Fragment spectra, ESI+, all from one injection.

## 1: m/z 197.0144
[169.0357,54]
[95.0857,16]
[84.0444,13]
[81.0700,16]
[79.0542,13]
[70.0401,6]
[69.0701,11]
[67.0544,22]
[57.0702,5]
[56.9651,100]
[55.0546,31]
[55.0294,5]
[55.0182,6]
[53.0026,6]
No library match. No formula scored well. Small ions: 70.0401 C2H4N3+, 55.0294 C2H3N2+. It comes off at 1.6 min.

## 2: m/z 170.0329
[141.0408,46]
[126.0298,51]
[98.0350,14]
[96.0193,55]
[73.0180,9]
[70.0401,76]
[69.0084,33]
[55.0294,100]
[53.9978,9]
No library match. No formula scored well. Small ions: 98.0350 C3H4N3O+, 96.0193 C3H2N3O+, 70.0401 C2H4N3+, 69.0084 C2HN2O+, 55.0294 C2H3N2+. It comes off at 1.6 min.

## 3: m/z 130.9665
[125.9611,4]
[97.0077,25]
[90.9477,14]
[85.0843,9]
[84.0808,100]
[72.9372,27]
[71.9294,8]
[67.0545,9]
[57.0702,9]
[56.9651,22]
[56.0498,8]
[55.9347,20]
Likely iron adduct ion: FeC2H5NO2+. A better scan would help confirm this. It comes off at 1.6 min.

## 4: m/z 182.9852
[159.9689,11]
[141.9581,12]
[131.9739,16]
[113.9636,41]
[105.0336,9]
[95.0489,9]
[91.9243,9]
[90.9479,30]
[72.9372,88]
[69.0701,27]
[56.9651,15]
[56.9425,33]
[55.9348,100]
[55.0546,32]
Reads as inorganic or metal-containing ion. It comes off at 1.6 min.

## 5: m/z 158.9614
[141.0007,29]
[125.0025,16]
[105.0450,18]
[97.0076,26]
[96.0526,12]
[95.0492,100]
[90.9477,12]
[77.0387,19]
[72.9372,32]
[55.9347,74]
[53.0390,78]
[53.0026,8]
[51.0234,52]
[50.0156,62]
Likely iron adduct ion: FeC3H5NO3+. It comes off at 1.6 min.

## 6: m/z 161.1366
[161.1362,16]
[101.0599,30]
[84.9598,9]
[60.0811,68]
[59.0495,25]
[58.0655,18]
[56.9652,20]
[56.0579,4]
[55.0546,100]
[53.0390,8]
The ion is C8H18NO2+. What was isolated is the M+1 isotope of that ion. It comes off at 1.6 min.

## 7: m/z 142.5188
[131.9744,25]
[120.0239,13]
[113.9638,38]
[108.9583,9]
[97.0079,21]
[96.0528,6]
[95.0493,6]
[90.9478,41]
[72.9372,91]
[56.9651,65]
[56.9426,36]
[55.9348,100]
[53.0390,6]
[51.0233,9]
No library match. No formula scored well. It comes off at 1.7 min.

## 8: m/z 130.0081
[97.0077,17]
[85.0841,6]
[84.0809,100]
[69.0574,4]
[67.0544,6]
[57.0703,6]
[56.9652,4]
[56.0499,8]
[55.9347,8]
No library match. No formula scored well. It comes off at 1.6 min.

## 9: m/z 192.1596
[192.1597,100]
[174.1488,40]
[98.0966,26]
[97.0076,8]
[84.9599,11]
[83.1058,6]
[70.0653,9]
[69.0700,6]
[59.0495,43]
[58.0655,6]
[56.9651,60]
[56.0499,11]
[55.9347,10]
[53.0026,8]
Triisopropanolamine, CC(O)CN(CC(C)O)CC(C)O; C9H21NO3, [M+H]+. No standard was run. It comes off at 1.6 min.
Candidates for C9H21NO3 [M+H]+, with the chance of each: Triisopropanolamine, CC(O)CN(CC(C)O)CC(C)O 0.91; something else 0.09
Annotated peaks: 53.0026 = C3HO+; 56.0499 = C3H6N+; 58.0655 = C3H8N+; 59.0495 = C3H7O+; 69.0700 = C5H9+; 70.0653 = C4H8N+; 98.0966 = C6H12N+ loss of C3H10O3; 174.1488 = C9H20NO2+ loss of H2O; 192.1597 = precursor

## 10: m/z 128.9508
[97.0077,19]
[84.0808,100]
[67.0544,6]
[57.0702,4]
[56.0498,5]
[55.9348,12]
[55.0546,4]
Likely iron adduct ion: FeC2H3NO2+. A better scan would help confirm this. It comes off at 1.6 min.

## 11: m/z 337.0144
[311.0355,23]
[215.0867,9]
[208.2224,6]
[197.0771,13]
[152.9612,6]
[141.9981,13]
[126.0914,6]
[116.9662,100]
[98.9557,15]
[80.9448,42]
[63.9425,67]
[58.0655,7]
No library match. No formula scored well. Small ions: 126.0914 C7H12NO+, 58.0655 C3H8N+. It comes off at 1.6 min.

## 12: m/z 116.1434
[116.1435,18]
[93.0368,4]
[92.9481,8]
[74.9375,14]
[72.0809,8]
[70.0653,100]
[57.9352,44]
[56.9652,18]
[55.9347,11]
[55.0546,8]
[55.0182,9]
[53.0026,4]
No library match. No formula scored well. Small ions: 72.0809 C4H10N+. It comes off at 1.6 min.

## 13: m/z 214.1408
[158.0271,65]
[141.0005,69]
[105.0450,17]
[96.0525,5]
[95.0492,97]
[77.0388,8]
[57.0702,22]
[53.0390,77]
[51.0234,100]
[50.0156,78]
[M+Na]+ of C9H21NO3, probably Triisopropanolamine, CC(O)CN(CC(C)O)CC(C)O. This ion alone may not settle the call. It comes off at 1.6 min.
Annotated peaks: 50.0156 = C4H2+•; 51.0234 = C4H3+; 53.0390 = C4H5+; 57.0702 = C4H9+; 77.0388 = C6H5+; 95.0492 = C6H7O+

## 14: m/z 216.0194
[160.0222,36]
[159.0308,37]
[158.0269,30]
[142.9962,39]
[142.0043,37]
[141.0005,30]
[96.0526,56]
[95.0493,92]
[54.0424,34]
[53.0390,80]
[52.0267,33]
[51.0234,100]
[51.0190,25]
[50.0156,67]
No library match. No formula scored well. Small ions: 53.0390 C4H5+, 51.0234 C4H3+. It comes off at 1.6 min.

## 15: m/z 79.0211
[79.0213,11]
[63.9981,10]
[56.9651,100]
The ion is C2H7OS+. Much of the strong signal is not assigned to this ion. It comes off at 1.6 min.

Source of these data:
Species: Homo sapiens
Instrument: Q Exactive
Clinical group: first episode psychosis
Material: plasma
Data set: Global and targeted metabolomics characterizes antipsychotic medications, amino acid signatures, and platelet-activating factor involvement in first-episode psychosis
